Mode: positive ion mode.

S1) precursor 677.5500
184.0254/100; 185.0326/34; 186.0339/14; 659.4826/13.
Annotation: Best ion formula, uncertain: C37H76N2O6P+. The selected precursor is its M+2 isotope peak. Observed at 15.9 min.

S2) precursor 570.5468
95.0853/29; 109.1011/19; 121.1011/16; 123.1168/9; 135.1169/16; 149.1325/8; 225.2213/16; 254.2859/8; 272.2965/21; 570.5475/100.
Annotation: Low-mass fragments fit 149.1325 C11H17+, 135.1169 C10H15+, 123.1168 C9H15+, 121.1011 C9H13+, 109.1011 C8H13+, 95.0853 C7H11+. Observed at 15.9 min.

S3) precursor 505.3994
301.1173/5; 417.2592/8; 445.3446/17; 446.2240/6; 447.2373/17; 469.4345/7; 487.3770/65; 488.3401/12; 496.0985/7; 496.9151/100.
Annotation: Best ion formula, uncertain: C30H53N2O4+. A better scan would help confirm this. Much of the strong signal is not assigned to this ion. Observed at 16.0 min.

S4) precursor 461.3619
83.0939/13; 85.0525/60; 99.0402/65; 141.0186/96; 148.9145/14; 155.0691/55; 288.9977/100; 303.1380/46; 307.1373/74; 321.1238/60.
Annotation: Best ion formula, uncertain: C29H49O4+. A better scan would help confirm this. Much of the strong signal is not assigned to this ion. Observed at 16.0 min.

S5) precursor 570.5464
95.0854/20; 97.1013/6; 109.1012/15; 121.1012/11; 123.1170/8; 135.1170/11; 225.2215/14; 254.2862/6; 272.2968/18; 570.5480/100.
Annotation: Low-mass fragments fit 135.1170 C10H15+, 123.1170 C9H15+, 121.1012 C9H13+, 109.1012 C8H13+, 97.1013 C7H13+, 95.0854 C7H11+. Observed at 16.0 min.

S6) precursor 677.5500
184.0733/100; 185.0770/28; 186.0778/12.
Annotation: Best ion formula, uncertain: C37H76N2O6P+. The selected precursor is its M+2 isotope peak. Observed at 16.1 min.

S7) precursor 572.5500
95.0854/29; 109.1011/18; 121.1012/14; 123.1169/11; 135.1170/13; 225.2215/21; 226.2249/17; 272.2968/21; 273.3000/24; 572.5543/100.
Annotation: Low-mass fragments fit 135.1170 C10H15+, 123.1169 C9H15+, 121.1012 C9H13+, 109.1011 C8H13+, 95.0854 C7H11+. Observed at 16.1 min.

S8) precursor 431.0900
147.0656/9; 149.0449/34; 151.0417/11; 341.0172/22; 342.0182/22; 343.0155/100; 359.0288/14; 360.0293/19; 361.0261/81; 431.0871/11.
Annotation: Reads as inorganic or metal-containing ion. A better scan would help confirm this. Observed at 16.2 min.

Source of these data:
Mass spectrometer: LTQ Velos ETD
Run type: pooled QC
Method: LC-MS/MS lipidomics positive mode
Title: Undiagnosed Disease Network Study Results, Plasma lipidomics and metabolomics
